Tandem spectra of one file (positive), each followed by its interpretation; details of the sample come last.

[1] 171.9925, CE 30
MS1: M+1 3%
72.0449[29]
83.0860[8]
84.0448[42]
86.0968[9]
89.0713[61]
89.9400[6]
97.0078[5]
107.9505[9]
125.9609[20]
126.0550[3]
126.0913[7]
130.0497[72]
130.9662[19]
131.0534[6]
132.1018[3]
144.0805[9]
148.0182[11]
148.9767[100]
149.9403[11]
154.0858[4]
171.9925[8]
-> Unassigned. Elutes at 7.4 min.

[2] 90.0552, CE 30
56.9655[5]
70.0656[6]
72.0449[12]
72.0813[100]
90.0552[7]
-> The ion is C3H8NO2+. Much of the strong signal is not assigned to this ion. The spectrum may be mixed. Elutes at 7.4 min.

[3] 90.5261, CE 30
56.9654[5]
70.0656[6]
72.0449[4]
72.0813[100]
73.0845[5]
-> Unknown. The spectrum may be mixed. Elutes at 7.4 min.

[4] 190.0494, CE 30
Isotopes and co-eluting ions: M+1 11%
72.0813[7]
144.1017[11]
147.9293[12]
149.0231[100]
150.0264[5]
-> Tentative composition C10H8NO3+. A better scan would help confirm this. Elutes at 7.4 min.

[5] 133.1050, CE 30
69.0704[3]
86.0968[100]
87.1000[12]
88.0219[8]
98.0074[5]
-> Ion C6H14NO2+, likely [M+H]+ of C6H13NO2; structure open. Class: Carboxylic acids and derivatives. The selected precursor is its M+1 isotope peak. The spectrum may be mixed. Elutes at 7.5 min.

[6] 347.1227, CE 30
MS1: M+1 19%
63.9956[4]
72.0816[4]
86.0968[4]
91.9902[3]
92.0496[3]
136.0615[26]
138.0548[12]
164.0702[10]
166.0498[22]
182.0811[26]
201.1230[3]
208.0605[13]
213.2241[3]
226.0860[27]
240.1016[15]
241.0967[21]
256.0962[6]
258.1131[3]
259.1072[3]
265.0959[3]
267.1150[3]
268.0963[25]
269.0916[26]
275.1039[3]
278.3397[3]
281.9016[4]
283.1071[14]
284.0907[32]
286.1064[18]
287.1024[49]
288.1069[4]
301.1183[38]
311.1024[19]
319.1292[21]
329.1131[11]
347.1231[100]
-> Ion C17H19N2O6+, likely [M+H]+ of C17H18N2O6; structure open. Elutes at 7.5 min.

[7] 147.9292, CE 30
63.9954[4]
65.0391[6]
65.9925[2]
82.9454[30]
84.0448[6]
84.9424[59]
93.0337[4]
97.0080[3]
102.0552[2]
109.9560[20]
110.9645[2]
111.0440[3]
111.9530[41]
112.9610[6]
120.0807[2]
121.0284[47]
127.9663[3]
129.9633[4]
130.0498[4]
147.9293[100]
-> Tentative composition C2H3Cl3N+. The selected precursor is its M+2 isotope peak. Elutes at 7.5 min.

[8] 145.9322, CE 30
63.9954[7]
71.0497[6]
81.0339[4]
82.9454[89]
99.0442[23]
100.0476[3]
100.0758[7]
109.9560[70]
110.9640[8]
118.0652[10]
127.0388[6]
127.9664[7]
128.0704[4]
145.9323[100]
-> Fragment formulas: 109.9560 C2H2Cl2N+, 82.9454 CHCl2+, 63.9954 CH3ClN+. Ion C2H3Cl3N+, likely [M+H]+ of C2H2Cl3N; structure open. Elutes at 7.5 min.
Chance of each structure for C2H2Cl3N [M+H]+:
- 2,2-dichloroethanimidoyl chloride, N=C(Cl)C(Cl)Cl (0.49)
- N-(dichloromethyl)methanimidoyl chloride, ClC=NC(Cl)Cl (0.10)
- 2,2,2-trichloroethanimine, N=CC(Cl)(Cl)Cl (0.05)
- other (0.36)

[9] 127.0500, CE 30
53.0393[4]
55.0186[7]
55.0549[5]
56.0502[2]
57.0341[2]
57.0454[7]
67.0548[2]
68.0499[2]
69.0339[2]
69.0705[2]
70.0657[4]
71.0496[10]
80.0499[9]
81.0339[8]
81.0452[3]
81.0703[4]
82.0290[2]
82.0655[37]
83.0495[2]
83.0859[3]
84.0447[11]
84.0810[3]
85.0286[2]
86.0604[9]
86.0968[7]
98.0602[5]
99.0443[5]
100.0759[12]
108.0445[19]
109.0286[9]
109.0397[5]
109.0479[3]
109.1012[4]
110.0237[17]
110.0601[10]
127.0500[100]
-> Fragments: 110.0237 C5H4NO2+, 84.0447 C4H6NO+. Ion C5H7N2O2+, likely [M+H]+ of C5H6N2O2; structure open. The spectrum may be mixed. Elutes at 7.5 min.

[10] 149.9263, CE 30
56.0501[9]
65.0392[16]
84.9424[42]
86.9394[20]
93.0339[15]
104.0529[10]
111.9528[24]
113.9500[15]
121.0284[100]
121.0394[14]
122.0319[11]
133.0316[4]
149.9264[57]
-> Unassigned. The spectrum may be mixed. Elutes at 7.5 min.

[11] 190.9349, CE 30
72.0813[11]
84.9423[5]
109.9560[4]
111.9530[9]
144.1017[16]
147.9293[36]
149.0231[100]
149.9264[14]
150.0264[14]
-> Mass differences fit HNCO to 147.9293. The spectrum may be mixed. Elutes at 7.5 min.

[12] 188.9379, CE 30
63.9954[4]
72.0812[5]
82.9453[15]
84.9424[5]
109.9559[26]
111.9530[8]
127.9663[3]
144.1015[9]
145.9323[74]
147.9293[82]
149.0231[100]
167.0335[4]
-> Likely inorganic or metal-containing ion. A better scan would help confirm this. Elutes at 7.5 min.

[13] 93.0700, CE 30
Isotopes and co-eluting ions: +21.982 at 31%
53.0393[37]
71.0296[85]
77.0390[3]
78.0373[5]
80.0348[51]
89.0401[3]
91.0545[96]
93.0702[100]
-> Tentative composition C7H9+. The call may need more than this one scan. Elutes at 7.5 min.

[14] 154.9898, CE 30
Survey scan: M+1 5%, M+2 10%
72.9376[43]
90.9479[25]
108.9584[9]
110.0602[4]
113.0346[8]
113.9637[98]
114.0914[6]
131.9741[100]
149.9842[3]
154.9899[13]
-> Likely inorganic or metal-containing ion. Elutes at 7.5 min.

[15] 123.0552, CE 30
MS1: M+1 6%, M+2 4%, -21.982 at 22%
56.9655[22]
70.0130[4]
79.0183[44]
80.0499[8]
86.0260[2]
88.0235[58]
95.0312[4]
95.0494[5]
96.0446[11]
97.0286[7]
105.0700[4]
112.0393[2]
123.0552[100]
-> Ion C6H7N2O+, likely [M+H]+ of C6H6N2O; structure open. Elutes at 7.5 min.

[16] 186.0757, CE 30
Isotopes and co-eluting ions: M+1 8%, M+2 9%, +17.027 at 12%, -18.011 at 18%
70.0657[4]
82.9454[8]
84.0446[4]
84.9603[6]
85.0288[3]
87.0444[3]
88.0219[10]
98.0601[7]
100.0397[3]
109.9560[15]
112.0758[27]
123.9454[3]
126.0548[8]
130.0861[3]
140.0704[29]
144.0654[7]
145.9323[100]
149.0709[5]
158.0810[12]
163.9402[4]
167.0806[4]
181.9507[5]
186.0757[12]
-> Peaks explained: 158.0810 C7H12NO3+, 140.0704 C7H10NO2+, 112.0758 C6H10NO+. Tentative composition C8H12NO4+. Much of the strong signal is not assigned to this ion. Elutes at 7.5 min.

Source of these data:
Sample origin: Mus musculus
Mass spectrometer: Thermo Q Exactive Orbitrap
Time: day 21 after surgery
Strain: C57BL/6
Material: kidney
Method: positive mode
Treatment: unilateral ischemia-reperfusion (UIR)
Sample metadata: surgery: UIR
Title: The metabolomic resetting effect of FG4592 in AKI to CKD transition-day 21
